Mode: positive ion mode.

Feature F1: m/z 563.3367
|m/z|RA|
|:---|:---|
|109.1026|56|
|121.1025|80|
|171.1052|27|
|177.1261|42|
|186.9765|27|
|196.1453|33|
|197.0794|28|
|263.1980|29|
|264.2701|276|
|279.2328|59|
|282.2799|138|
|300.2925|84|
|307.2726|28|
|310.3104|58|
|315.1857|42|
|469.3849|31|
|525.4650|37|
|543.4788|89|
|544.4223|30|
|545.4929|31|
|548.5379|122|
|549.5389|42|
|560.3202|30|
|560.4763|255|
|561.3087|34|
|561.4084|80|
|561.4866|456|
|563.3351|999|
Small ions: 121.1025 C9H13+, 109.1026 C8H13+. Formula: undetermined. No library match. Retention time: 11.6 min.

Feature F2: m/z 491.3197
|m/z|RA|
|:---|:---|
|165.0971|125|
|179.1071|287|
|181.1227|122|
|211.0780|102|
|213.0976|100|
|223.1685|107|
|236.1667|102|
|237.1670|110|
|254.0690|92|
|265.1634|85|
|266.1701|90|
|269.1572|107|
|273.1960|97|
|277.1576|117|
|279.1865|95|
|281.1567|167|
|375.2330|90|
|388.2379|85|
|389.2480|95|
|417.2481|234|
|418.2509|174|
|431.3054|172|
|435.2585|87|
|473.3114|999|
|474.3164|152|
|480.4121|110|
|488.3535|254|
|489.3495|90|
Precursor loses H2O to 473.3114. Formula: undetermined. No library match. Retention time: 11.6 min.

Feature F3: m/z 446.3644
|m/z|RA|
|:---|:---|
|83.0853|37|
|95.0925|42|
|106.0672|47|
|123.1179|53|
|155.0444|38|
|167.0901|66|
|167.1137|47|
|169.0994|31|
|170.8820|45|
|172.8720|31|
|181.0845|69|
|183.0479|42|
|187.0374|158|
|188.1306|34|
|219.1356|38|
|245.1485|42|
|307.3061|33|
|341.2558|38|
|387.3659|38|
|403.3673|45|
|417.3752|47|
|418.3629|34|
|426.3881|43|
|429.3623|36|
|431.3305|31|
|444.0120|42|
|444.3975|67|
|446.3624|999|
Tentative composition C28H48NO3+. Retention time: 11.6 min.

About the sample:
Species: Mus musculus
Instrument: maXis
Time: 11 months
Health: NASH, obese, no b or t cells
Material: feces
Treatment: high-fat diet
Extract: ethanol-water (9:1)
Genotype: Rag1 knockout
Strain: C57Bl/6
Method: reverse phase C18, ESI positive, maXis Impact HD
Antibiotics: none
Data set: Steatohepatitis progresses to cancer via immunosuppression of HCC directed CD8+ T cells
